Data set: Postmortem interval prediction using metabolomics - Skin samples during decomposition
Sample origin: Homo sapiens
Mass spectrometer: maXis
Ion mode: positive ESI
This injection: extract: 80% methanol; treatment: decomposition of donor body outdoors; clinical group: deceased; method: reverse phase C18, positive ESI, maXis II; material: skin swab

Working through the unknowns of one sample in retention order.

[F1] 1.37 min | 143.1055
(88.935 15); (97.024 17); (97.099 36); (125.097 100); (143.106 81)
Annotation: Likely formula C8H14O2 ([M+H]+, ion C8H15O2+).
Peak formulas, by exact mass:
  m/z 125.097 C8H13O+ (loss of H2O)
  m/z 143.106 precursor
Ranked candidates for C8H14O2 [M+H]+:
  CCCC1CCCC(=O)O1: 25%
  3-methyl-4-(2-methylpropyl)oxetan-2-one, CC(C)CC1OC(=O)C1C: 6%
  gamma-Octanolactone, CCCCC1CCC(=O)O1: 5%
  not listed: 64%

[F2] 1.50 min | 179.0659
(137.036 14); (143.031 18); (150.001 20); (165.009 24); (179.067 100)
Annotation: Best ion formula, uncertain: C8H12NaO3+. Another ion of the same compound would help confirm this.

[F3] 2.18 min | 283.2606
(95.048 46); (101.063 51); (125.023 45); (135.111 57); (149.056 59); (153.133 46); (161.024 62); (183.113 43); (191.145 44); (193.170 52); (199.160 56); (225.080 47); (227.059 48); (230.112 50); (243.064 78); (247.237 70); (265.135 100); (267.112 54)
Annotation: Best ion formula, uncertain: C18H35O2+. A better scan would help confirm this.

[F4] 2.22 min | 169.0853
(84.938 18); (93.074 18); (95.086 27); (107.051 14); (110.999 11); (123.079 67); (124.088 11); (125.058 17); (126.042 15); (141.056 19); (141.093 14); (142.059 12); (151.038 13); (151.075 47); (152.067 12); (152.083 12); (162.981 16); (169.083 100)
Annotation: Mass differences fit H2O to 151.075, C2H2O3 to 95.086. Low-mass fragments fit 95.086 C7H11+.

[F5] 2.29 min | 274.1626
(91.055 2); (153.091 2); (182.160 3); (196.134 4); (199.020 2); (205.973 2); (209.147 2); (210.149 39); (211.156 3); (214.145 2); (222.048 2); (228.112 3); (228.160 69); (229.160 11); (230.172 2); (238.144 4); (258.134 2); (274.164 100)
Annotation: Likely formula C13H23NO5 ([M+H]+, ion C13H24NO5+).
Peak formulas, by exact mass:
  m/z 196.134 C11H18NO2+ (loss of C2H6O3)
  m/z 210.149 C12H20NO2+ (loss of CH2O2 + H2O)
  m/z 228.160 C12H22NO3+ (loss of CH2O2)
  m/z 238.144 C13H20NO3+ (loss of 2 H2O)
  m/z 274.164 precursor

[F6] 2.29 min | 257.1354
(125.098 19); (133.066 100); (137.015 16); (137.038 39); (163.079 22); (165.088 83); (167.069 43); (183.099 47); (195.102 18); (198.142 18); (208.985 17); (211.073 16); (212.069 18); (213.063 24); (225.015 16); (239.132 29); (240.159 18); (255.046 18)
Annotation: Best ion formula, uncertain: C13H21O5+. A better scan would help confirm this. Much of the strong signal is not assigned to this ion.

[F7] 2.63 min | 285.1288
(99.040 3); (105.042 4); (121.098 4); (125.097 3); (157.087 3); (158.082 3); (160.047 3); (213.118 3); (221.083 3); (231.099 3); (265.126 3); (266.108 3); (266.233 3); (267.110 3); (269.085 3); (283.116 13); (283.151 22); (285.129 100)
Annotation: Mass differences fit 3 H2O to 231.099.

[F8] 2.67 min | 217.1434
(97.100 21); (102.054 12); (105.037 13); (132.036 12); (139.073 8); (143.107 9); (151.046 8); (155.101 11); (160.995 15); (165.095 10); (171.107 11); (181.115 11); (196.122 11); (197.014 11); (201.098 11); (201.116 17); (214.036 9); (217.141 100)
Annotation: Low-mass fragments fit 97.100 C7H13+.

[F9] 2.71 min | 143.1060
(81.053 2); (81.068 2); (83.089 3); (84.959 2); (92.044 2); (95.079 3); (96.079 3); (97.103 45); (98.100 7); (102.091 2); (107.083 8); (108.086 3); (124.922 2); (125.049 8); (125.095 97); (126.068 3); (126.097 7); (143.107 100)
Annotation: Likely formula C8H14O2 ([M+H]+, ion C8H15O2+). A better scan would help confirm this.
Peak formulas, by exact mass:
  m/z 125.095 C8H13O+ (loss of H2O)
  m/z 143.107 precursor
Ranked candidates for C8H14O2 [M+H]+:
  gamma-Octanolactone, CCCCC1CCC(=O)O1: 9%
  3,6-Octanedione, CCC(=O)CCC(=O)CC: 4%
  6-methylheptane-2,5-dione, CC(=O)CCC(=O)C(C)C: 3%
  3-methylheptane-2,6-dione, CC(=O)CCC(C)C(C)=O: 3%
  2,5-Octanedione, CCCC(=O)CCC(C)=O: 3%
  not listed: 78%

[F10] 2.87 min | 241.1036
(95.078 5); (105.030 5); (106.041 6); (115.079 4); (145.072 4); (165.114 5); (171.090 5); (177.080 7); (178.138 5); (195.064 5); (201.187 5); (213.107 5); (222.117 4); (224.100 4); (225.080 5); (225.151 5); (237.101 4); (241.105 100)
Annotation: Best ion formula, uncertain: C10H18NaO5+. Another ion of the same compound would help confirm this.

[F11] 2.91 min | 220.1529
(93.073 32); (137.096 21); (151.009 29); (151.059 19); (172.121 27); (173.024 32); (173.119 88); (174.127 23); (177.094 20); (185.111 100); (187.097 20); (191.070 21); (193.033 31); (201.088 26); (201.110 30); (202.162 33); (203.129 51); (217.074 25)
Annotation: Unassigned.

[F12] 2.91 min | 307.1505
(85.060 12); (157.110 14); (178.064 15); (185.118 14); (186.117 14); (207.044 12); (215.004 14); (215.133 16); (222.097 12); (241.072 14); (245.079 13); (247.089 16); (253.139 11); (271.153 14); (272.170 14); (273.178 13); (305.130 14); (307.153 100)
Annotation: Best ion formula, uncertain: C15H24NaO5+. Another ion of the same compound would help confirm this. Much of the strong signal is not assigned to this ion.

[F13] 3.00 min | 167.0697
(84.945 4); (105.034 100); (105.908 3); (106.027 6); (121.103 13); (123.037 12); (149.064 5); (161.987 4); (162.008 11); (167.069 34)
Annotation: [M+H]+ of C9H10O3; best candidate, uncertain: 2-Hydroxyethyl benzoate, O=C(OCCO)c1ccccc1. A better scan would help confirm this.
Peak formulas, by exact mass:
  m/z 105.034 C7H5O+ (loss of C2H6O2)
  m/z 167.069 precursor
Ranked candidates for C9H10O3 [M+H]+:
  2-Hydroxyethyl benzoate, O=C(OCCO)c1ccccc1: 63%
  not listed: 37%

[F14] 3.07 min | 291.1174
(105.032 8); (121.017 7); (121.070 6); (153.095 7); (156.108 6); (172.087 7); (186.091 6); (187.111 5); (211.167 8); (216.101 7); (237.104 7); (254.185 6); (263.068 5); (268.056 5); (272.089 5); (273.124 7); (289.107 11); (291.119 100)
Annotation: Unknown.

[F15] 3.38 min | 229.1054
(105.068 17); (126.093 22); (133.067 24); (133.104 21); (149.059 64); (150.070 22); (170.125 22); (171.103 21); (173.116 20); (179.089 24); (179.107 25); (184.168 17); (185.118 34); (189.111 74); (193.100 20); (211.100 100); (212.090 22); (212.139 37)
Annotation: Mass differences fit CO2 to 185.118. Low-mass fragments fit 126.093 C7H12NO+.
